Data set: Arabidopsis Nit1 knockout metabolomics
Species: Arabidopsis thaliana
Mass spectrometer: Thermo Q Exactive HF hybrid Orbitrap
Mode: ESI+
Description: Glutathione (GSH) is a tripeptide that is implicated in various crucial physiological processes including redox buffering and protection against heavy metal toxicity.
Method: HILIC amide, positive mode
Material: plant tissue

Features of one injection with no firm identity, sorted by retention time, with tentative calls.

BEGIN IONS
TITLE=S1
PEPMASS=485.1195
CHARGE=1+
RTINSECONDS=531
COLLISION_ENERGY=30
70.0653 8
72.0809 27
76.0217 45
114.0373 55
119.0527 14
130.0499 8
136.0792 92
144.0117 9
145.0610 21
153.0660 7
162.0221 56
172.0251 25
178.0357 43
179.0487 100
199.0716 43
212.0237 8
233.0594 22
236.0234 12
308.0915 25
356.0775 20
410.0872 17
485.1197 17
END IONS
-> [M+H]+ of C16H28N4O7S3; a weak lead is Sulforaphane-glutathione, C[S+]([O-])CCCCN=C(S)SCC(NC(=O)CCC(N)C(=O)O)C(=O)NCC(=O)O or something close to it. Likely class: Carboxylic acids and derivatives.
Peaks: 485.1197 = C16H29N4O7S3+ precursor; 410.0872 = C14H24N3O5S3+ (C2H5NO2 lost); 356.0775 = C11H22N3O4S3+ (C5H7NO3 lost); 236.0234 = C7H10NO6S+; 199.0716 = C8H11N2O4+; 162.0221 = C5H8NO3S+; 153.0660 = C7H9N2O2+; 145.0610 = C5H9N2O3+; 144.0117 = C5H6NO2S+; 136.0792 = C5H14NOS+; 130.0499 = C5H8NO3+; 119.0527 = C5H11OS+; 114.0373 = C5H8NS+; 76.0217 = C2H6NS+; 72.0809 = C4H10N+; 70.0653 = C4H8N+
Candidates for C16H28N4O7S3 [M+H]+, with the chance of each: Sulforaphane-glutathione, C[S+]([O-])CCCCN=C(S)SCC(NC(=O)CCC(N)C(=O)O)C(=O)NCC(=O)O, p=0.68; something else, p=0.32

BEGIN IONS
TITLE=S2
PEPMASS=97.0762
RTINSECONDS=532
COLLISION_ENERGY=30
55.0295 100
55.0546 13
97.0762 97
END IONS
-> Tentatively Pyrrolidine-1-carbonitrile, N#CN1CCCC1 (C5H8N2, [M+H]+).
Peaks: 97.0762 = C5H9N2+ precursor; 55.0546 = C4H7+ (CH2N2 lost); 55.0295 = C2H3N2+ (C3H6 lost)
Candidates for C5H8N2 [M+H]+, with the chance of each: Pyrrolidine-1-carbonitrile, N#CN1CCCC1, p=0.56; 3-methylazetidine-1-carbonitrile, CC1CN(C#N)C1, p=0.12; something else, p=0.32

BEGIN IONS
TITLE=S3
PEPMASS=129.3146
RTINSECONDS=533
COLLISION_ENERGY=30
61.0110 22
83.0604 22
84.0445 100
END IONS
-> No confident formula. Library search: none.

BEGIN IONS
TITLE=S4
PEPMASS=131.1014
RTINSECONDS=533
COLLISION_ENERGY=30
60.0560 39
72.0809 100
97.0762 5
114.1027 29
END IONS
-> No confident formula. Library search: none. The spectrum may be mixed.

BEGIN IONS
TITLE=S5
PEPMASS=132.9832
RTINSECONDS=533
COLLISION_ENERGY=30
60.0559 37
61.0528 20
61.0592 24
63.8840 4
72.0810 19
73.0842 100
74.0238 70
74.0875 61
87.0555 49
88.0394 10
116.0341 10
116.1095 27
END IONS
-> No confident formula. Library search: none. The spectrum may be mixed.

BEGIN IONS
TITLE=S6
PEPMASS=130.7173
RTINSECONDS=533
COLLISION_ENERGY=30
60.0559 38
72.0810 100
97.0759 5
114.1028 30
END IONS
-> No confident formula. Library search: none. The spectrum may be mixed.

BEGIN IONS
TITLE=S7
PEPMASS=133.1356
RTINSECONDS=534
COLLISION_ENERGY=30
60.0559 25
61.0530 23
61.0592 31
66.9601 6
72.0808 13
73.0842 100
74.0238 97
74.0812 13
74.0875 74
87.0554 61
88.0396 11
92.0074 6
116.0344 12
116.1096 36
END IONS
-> Losses from the precursor: NH3 to 116.1096. Low-mass fragments fit 72.0808 C4H10N+. No confident formula. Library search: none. The spectrum may be mixed.

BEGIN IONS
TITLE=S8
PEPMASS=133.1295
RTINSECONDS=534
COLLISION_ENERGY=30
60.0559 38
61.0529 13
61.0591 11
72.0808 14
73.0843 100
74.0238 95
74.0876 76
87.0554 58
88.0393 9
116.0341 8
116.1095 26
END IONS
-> No confident formula. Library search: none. The spectrum may be mixed.
